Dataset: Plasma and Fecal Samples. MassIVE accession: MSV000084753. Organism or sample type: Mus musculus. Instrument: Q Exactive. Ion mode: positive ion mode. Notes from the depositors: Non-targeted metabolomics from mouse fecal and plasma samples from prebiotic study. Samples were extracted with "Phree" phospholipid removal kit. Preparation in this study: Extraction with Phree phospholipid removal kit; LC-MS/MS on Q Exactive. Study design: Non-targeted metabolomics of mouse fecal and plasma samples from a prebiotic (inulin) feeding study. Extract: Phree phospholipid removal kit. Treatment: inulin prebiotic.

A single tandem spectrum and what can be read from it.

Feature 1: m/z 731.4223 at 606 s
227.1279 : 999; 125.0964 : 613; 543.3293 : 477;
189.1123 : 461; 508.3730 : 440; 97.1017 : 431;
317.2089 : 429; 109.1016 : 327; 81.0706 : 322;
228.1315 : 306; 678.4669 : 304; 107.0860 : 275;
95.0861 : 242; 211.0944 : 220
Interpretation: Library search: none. No formula scored well. Small ions: 125.0964 C8H13O+, 109.1016 C8H13+, 107.0860 C8H11+, 97.1017 C7H13+, 95.0861 C7H11+, 81.0706 C6H9+.
